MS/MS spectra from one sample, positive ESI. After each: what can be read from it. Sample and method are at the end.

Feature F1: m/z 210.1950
96.0801[7] C6H10N+, 98.0960[28] C6H12N+, 113.1069[9] C6H13N2+, 136.1121[3], 138.1269[47] C9H16N+, 148.1113[10]
149.1189[15] C10H15N+•, 150.0906[18], 151.1223[3], 152.1061[8], 153.1093[12], 153.1376[100] C9H17N2+
164.1061[11], 168.1012[3], 192.1367[8], 193.1687[22] C12H21N2+, 210.1951[37] C12H24N3+ (precursor)
-> C12H24N3+; most likely C12H23N3 as [M+H]+. No structure assigned. Estimated probability 0.84. Observed at 17.0 min.

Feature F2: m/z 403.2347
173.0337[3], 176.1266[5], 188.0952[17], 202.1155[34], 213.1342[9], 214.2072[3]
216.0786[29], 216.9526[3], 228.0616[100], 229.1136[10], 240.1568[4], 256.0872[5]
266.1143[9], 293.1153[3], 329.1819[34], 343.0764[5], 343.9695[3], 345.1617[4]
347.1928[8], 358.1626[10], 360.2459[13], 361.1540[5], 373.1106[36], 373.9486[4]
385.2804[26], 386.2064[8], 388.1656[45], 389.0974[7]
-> Ion formula probably C26H31N2O2+. This scan alone may not settle the call. Some main peaks are unassigned, so the spectrum may be mixed. Observed at 17.1 min.

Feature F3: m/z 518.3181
104.1065[3], 146.9810[71] C2H5NaO4P+, 313.2722[42] C19H37O3+, 335.2534[3], 459.2459[100] C21H41NaO7P+, 518.3188[34] C24H50NNaO7P+ (precursor)
-> A weak lead: LPC 16:0, C24H50NO7P, [M+Na]+. Estimated probability 0.64. Observed at 17.2 min.

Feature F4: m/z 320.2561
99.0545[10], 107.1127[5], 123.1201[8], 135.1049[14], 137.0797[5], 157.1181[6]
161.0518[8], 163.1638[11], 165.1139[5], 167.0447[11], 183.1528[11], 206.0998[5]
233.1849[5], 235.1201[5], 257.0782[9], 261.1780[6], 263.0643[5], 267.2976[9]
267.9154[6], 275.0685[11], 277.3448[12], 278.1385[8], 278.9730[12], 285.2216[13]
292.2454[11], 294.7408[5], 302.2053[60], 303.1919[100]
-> Ion formula probably C20H34NO2+. Some main peaks are unassigned, so the spectrum may be mixed. Observed at 17.3 min.

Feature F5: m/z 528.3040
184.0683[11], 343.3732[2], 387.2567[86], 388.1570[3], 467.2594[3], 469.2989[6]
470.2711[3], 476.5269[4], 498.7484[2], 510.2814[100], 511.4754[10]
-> Ion formula probably C27H47NO7P+. This scan alone may not settle the call. Some main peaks are unassigned, so the spectrum may be mixed. Observed at 17.6 min.

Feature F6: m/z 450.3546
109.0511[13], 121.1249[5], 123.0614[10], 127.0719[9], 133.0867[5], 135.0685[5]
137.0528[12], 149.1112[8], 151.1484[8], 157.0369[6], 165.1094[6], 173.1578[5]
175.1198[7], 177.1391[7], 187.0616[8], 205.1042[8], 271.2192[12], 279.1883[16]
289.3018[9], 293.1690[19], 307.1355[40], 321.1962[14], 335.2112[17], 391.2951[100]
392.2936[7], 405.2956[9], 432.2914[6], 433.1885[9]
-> Ion formula probably C27H48NO4+. Observed at 17.6 min.

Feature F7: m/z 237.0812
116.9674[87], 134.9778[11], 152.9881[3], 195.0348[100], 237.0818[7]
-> Likely calcium adduct ion: CaC8H21O3S+. Estimated probability 0.93. Observed at 17.6 min.

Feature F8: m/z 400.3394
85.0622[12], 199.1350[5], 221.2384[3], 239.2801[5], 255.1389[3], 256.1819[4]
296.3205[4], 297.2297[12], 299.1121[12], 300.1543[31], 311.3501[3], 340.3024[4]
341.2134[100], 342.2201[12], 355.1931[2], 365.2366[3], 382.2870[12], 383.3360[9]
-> Ion formula probably C23H46NO4+. Some main peaks are unassigned, so the spectrum may be mixed. Observed at 17.8 min.

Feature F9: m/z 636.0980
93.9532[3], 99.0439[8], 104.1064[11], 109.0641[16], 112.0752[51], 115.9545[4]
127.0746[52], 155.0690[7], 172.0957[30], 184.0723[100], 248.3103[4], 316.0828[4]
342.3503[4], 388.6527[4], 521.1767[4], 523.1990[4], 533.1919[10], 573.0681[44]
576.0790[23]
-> Neutral losses: C2H4O2 to 576.0790. Formula candidates: C23H26NO20+, score 0.59. Under C23H26NO20+: fragments: 576.0790 C21H22NO18+, 573.0681 C22H21O18+, 172.0957 C8H14NO3+, 155.0690 C8H11O3+, 127.0746 C7H11O2+, 112.0752 C6H10NO+, 109.0641 C7H9O+, 104.1064 C5H14NO+, 99.0439 C5H7O2+. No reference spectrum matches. Observed at 17.8 min.

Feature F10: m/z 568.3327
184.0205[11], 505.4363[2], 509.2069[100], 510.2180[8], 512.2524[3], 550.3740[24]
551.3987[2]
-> Ion formula probably C28H52NNaO7P+. This scan alone may not settle the call. Some main peaks are unassigned, so the spectrum may be mixed. Observed at 17.8 min.

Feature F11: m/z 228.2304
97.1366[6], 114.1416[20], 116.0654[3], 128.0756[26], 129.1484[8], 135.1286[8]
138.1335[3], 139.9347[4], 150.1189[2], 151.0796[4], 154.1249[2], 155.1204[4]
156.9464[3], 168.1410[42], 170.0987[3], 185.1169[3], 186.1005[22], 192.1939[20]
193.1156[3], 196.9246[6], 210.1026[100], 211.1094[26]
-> Ion formula probably C14H30NO+. Some main peaks are unassigned, so the spectrum may be mixed. Observed at 17.9 min.

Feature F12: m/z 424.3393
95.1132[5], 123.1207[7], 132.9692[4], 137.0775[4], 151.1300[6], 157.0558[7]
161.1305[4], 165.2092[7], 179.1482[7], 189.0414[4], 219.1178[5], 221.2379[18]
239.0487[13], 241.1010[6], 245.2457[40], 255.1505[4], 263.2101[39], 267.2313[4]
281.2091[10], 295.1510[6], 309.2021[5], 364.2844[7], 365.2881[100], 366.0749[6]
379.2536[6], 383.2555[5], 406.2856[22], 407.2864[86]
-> Ion formula probably C25H46NO4+. This scan alone may not settle the call. Observed at 18.0 min.

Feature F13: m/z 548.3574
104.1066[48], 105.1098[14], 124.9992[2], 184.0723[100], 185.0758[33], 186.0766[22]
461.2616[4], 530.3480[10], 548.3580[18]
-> A weak lead: LPC 20:3, C28H52NO7P, [M+H]+. The selected precursor is its M+2 isotope peak. Estimated probability 0.64. Observed at 18.0 min.

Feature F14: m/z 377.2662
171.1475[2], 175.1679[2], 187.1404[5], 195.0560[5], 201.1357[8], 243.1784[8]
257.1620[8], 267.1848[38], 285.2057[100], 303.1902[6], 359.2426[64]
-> The ion is C23H37O4+. This scan alone may not settle the call. Some main peaks are unassigned, so the spectrum may be mixed. Observed at 18.1 min.

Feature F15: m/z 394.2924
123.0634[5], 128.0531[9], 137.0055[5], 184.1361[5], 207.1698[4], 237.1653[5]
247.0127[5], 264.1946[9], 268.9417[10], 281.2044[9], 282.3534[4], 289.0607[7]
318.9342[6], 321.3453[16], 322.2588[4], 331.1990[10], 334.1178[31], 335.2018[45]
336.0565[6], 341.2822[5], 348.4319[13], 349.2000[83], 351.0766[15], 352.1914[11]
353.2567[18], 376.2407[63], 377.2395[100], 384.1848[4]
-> Ion formula probably C23H40NO4+. This scan alone may not settle the call. Some main peaks are unassigned, so the spectrum may be mixed. Observed at 18.2 min.

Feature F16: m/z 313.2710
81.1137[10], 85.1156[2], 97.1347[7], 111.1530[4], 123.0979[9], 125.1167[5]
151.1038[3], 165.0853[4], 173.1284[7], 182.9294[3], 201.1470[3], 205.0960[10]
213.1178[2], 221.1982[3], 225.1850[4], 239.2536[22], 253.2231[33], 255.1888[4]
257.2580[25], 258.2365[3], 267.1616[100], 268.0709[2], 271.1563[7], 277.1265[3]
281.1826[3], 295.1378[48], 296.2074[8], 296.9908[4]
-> The ion is C19H37O3+. This scan alone may not settle the call. Some main peaks are unassigned, so the spectrum may be mixed. Observed at 18.3 min.

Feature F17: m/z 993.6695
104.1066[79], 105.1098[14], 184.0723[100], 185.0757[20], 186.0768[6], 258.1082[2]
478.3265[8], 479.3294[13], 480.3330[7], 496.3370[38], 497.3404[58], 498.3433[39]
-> Ion formula probably C48H101N2O14P2+. The selected precursor is its M+2 isotope peak. Estimated probability 0.76. Observed at 18.4 min.

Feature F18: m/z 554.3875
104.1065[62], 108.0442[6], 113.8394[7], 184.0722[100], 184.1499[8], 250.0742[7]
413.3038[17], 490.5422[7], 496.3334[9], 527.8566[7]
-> By mass alone: 108.0442 C6H6NO+, 104.1065 C5H14NO+. Often a marker: 104.1065 (choline); isomers are possible. Formula: undetermined. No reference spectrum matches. Observed at 18.4 min.

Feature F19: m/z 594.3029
183.9610[39], 240.0511[4], 431.2401[3], 475.1532[13], 478.2015[11], 534.2350[100] C33H32N3O4+
535.1979[24], 576.3568[4]
-> Ion formula probably C35H40N5O4+. Estimated probability 0.62. Observed at 18.6 min.

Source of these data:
Organism or sample type: Mus musculus
Preparation in this study: Modified Folch chloroform-methanol-water extraction; lipid layer in methanol; nanoUPLC HSS T3 column, 90 min gradient; Velos Orbitrap, HCD and CID, positive mode.
Strain: C57BL/6J
Material: lung
Method: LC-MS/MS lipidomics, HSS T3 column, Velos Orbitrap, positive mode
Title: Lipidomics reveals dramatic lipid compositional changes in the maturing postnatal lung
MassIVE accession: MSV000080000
